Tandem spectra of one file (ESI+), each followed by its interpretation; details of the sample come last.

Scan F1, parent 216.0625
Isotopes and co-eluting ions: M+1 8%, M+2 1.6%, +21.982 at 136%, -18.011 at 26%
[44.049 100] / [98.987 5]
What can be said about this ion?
[M+H]+ of C5H14NO6P, probably glycerol-3-phosphoethanolamine, NCCOP(=O)(O)OCC(O)CO. (p = 0.77). Retention time: 384 s.
Chance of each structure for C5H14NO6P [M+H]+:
glycerol-3-phosphoethanolamine, NCCOP(=O)(O)OCC(O)CO (0.77)
something else (0.23)

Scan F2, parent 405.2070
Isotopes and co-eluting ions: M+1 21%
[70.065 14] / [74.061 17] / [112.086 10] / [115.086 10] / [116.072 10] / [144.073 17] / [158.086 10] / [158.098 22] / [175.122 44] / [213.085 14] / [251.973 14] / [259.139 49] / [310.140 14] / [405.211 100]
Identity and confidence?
Low-mass fragments fit 115.086 C5H11N2O+, 74.061 C3H8NO+, 70.065 C4H8N+. Formula: undetermined. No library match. Retention time: 385 s.

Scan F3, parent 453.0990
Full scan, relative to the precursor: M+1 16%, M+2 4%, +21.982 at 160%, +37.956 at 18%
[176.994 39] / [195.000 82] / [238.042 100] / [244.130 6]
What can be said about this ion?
Tentative composition C10H28N2NaO12P2+. (p = 0.77). Retention time: 384 s.

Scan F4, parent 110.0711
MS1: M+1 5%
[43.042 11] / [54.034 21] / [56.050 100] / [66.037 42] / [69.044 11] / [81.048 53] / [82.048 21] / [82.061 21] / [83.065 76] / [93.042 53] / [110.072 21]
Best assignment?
Composition C5H8N3+; not identified further. A better scan would help confirm this. Retention time: 384 s.

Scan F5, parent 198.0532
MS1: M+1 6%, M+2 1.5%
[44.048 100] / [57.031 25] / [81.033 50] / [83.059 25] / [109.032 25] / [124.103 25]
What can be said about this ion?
Tentative composition C5H13NO5P+. Another ion of the same compound would help confirm this. Much of the strong signal is not assigned to this ion. Retention time: 386 s.

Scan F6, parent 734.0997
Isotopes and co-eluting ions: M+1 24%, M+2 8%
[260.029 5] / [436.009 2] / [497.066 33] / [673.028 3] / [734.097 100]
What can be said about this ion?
Formula candidates: C27H29NO21P+ 0.17. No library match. Retention time: 383 s.

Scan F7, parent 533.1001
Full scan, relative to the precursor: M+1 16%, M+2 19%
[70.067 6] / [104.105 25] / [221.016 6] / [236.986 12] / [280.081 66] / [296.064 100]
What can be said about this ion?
Formula candidates: C15H27N4O13P2+ 0.14. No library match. Retention time: 382 s.

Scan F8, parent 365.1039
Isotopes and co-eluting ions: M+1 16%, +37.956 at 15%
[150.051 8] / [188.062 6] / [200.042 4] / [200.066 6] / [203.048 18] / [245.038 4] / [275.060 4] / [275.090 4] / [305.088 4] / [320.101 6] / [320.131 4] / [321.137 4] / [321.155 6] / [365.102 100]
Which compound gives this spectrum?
Tentative composition C12H22NaO11+. A better scan would help confirm this. Retention time: 382 s.

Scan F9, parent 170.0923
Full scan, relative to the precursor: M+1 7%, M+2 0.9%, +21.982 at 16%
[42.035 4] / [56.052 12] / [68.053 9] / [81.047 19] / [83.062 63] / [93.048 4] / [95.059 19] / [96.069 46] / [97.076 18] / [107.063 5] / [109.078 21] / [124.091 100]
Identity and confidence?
Neutral losses: C2H5NO2 to 95.059. Composition C7H12N3O2+; not identified further. A better scan would help confirm this. Much of the strong signal is not assigned to this ion. Retention time: 383 s.

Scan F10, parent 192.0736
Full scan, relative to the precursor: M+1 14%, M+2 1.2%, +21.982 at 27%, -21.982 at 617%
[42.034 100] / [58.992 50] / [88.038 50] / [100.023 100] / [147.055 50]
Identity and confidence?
Tentative composition C7H11N3NaO2+. Another ion of the same compound would help confirm this. (p = 0.87). Retention time: 384 s.

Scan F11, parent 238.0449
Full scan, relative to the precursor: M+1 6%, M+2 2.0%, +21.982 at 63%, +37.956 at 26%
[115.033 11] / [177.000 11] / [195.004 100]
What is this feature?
Tentatively glycerol-3-phosphoethanolamine, NCCOP(=O)(O)OCC(O)CO (C5H14NO6P, [M+Na]+). A better scan would help confirm this. (p = 0.59). Retention time: 383 s.
Chance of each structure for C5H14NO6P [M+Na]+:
glycerol-3-phosphoethanolamine, NCCOP(=O)(O)OCC(O)CO (0.59)
something else (0.41)

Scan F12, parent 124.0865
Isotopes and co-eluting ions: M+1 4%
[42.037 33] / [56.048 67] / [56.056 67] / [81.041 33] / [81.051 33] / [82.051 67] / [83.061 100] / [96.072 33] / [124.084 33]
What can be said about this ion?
Composition C6H10N3+; not identified further. A better scan would help confirm this. Much of the strong signal is not assigned to this ion. Retention time: 383 s.

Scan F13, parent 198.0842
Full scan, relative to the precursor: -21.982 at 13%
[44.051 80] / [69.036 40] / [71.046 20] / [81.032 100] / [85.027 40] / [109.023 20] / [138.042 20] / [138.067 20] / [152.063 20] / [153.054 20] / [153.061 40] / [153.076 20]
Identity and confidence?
[M+Na]+ of C6H13N3O3, probably Citrulline, NC(=O)NCCCC(N)C(=O)O. Class: Carboxylic acids and derivatives. Another ion of the same compound would help confirm this. (p = 0.85). Retention time: 384 s.

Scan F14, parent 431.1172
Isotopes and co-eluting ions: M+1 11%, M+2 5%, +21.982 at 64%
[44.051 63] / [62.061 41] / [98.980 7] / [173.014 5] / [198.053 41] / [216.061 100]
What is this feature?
Assigned ions: 216.061 C5H15NO6P+, 62.061 C2H8NO+. Tentative composition C10H29N2O12P2+. (p = 0.75). Retention time: 385 s.

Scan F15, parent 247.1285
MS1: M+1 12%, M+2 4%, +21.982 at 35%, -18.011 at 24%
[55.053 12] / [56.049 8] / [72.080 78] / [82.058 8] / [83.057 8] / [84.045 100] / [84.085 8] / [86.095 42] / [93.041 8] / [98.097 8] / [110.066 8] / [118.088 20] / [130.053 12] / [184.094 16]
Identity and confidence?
Fragments: 86.095 C5H12N+, 84.045 C4H6NO+, 72.080 C4H10N+, 55.053 C4H7+. Tentatively gamma-glutamylvaline, CC(C)C(NC(=O)CCC(N)C(=O)O)C(=O)O (C10H18N2O5, [M+H]+). (p = 0.65). Retention time: 384 s.
Chance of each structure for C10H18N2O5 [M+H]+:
gamma-glutamylvaline, CC(C)C(NC(=O)CCC(N)C(=O)O)C(=O)O (0.65)
2-amino-5-[[(1S)-1-carboxybutyl]amino]-5-oxopentanoic acid, CCCC(NC(=O)CCC(N)C(=O)O)C(=O)O (0.04)
something else (0.31)

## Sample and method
Organism: Homo sapiens
MS platform: ABI Sciex 6600 TripleTOF
Sample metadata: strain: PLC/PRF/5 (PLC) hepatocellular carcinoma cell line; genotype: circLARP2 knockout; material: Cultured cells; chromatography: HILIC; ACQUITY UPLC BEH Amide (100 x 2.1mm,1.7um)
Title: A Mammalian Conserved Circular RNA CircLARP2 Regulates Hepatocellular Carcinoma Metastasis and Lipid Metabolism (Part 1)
